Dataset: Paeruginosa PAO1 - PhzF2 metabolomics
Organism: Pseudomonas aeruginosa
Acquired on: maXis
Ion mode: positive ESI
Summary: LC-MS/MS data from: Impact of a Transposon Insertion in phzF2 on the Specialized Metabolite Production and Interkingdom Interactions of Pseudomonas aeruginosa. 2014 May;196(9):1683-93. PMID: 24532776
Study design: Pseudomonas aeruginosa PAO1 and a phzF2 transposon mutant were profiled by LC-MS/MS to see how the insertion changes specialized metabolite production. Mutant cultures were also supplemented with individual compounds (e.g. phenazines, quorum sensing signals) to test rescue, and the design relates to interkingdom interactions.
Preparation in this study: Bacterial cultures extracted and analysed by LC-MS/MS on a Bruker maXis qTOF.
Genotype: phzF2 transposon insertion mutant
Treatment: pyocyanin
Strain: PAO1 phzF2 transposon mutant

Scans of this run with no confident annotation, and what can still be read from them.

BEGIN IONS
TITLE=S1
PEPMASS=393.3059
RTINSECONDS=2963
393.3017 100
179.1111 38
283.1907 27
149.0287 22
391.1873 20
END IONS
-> Ion formula probably C24H41O4+. A better scan would help confirm this.

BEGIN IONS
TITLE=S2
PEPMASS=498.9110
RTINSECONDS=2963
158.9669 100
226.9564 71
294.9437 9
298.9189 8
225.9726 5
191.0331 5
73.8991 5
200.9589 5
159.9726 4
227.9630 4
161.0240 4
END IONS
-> Reads as inorganic or metal-containing ion. (p = 0.80)

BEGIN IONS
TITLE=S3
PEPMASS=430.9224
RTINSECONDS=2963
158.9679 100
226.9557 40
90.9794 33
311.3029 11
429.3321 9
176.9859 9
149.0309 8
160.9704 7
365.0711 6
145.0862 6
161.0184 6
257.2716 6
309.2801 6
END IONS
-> Reads as inorganic or metal-containing ion. (p = 0.80)

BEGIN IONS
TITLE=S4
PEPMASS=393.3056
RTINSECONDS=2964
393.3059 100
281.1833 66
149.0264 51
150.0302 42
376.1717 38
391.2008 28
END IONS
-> Ion formula probably C24H41O4+. A better scan would help confirm this.

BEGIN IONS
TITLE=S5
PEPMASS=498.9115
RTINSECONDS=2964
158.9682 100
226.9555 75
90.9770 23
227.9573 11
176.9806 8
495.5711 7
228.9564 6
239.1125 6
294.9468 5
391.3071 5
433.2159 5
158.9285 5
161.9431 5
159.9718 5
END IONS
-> Likely salt cluster ion: C7H3O10F6Na6+. (p = 0.96)

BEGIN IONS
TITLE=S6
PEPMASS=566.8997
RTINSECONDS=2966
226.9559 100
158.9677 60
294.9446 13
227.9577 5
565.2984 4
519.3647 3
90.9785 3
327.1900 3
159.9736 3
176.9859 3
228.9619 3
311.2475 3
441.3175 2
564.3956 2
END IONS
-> Reads as inorganic or metal-containing ion. (p = 0.80)

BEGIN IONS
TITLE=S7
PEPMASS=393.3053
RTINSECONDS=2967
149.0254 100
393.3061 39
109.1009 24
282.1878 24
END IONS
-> Ion formula probably C24H41O4+. A better scan would help confirm this.

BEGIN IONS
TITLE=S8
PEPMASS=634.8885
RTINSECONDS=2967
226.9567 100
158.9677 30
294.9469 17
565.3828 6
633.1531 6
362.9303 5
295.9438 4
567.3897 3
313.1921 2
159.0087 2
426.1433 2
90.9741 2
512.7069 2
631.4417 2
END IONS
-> Reads as inorganic or metal-containing ion. (p = 0.80)

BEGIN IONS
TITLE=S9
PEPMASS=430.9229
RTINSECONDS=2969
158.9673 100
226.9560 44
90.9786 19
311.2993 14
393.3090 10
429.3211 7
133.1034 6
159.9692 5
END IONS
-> Reads as inorganic or metal-containing ion. (p = 0.80)

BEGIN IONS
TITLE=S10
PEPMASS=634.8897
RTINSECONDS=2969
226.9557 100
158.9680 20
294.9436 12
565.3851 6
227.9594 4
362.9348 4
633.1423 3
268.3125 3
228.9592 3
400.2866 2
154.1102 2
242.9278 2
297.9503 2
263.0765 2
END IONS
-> Reads as inorganic or metal-containing ion. (p = 0.80)

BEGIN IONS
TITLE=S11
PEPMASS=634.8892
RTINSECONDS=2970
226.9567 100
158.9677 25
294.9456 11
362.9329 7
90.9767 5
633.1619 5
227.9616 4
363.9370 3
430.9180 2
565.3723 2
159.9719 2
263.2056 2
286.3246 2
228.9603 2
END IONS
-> Reads as inorganic or metal-containing ion. (p = 0.80)

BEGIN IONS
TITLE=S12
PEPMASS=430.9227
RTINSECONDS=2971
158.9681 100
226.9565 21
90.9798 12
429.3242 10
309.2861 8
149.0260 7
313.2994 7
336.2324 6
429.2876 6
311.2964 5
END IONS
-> Reads as inorganic or metal-containing ion. (p = 0.80)

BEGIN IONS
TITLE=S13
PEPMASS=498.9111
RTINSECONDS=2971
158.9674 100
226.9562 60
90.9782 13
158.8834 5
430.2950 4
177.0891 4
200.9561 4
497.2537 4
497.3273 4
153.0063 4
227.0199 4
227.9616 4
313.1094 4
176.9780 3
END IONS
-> Reads as inorganic or metal-containing ion. (p = 0.80)

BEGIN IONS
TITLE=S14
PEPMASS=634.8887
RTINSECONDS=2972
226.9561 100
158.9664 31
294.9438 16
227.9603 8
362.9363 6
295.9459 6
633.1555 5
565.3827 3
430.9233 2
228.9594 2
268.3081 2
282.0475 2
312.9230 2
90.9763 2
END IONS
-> Reads as inorganic or metal-containing ion. (p = 0.80)

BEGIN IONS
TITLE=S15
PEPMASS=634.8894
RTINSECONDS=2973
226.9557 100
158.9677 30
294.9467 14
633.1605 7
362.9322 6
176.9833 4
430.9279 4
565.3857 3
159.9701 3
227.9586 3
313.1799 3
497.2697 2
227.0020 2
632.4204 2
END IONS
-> Reads as inorganic or metal-containing ion. (p = 0.80)

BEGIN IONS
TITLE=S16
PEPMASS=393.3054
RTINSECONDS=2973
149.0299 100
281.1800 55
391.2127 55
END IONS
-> Ion formula probably C24H41O4+. A better scan would help confirm this.

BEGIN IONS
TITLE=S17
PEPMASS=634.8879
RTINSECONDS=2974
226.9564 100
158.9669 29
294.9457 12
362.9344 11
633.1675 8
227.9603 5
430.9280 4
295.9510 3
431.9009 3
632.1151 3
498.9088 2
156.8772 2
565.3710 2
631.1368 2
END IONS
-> Reads as inorganic or metal-containing ion. (p = 0.80)

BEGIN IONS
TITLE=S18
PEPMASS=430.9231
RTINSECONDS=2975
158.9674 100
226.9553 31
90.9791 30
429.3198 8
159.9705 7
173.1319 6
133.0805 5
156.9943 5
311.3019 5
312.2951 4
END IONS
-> Reads as inorganic or metal-containing ion. (p = 0.80)

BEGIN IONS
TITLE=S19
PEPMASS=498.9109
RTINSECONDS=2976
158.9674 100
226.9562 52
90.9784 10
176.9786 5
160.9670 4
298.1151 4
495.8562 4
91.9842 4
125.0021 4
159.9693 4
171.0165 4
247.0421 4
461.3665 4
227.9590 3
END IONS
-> Reads as inorganic or metal-containing ion. (p = 0.80)

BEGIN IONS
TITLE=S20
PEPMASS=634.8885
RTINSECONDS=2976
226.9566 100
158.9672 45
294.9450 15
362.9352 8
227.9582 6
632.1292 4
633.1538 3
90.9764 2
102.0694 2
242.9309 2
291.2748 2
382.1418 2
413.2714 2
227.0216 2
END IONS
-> Reads as inorganic or metal-containing ion. (p = 0.80)

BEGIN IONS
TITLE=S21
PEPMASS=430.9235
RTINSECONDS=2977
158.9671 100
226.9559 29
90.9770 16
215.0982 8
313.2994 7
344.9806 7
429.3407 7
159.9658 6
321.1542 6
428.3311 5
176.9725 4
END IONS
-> Reads as inorganic or metal-containing ion. A better scan would help confirm this. (p = 0.78)

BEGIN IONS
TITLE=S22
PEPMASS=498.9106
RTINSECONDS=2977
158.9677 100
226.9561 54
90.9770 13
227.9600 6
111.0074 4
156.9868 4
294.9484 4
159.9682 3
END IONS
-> Reads as inorganic or metal-containing ion. (p = 0.80)

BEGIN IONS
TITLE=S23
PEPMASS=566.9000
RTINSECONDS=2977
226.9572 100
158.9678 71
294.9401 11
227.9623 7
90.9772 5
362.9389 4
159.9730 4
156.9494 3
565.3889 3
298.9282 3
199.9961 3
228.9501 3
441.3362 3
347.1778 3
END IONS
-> Reads as inorganic or metal-containing ion. (p = 0.80)

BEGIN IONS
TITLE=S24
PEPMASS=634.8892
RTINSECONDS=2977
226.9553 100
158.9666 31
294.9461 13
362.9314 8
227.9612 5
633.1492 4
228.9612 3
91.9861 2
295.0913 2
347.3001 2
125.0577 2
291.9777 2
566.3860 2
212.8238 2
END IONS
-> Reads as inorganic or metal-containing ion. (p = 0.80)

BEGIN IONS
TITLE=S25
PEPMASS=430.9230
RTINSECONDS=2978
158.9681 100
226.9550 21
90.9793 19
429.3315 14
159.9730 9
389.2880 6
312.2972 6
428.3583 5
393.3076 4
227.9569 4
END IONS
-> Reads as inorganic or metal-containing ion. (p = 0.80)

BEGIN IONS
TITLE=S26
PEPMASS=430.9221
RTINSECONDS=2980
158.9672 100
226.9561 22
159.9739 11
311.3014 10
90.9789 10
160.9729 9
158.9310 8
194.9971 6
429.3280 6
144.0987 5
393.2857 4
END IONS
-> Reads as inorganic or metal-containing ion. (p = 0.80)

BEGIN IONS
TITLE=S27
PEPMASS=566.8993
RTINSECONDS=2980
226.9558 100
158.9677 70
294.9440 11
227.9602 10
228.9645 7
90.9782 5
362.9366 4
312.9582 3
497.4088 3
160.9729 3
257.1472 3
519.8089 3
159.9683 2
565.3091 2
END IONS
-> Reads as inorganic or metal-containing ion. (p = 0.80)

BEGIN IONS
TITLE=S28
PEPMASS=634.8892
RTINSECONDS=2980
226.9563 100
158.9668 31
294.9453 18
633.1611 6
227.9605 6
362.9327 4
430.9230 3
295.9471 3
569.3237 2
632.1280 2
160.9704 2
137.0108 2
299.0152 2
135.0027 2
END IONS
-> Reads as inorganic or metal-containing ion. (p = 0.80)

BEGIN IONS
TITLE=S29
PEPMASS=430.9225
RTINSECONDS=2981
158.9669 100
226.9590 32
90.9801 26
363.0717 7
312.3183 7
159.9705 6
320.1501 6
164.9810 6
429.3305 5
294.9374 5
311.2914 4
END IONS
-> Reads as inorganic or metal-containing ion. (p = 0.80)
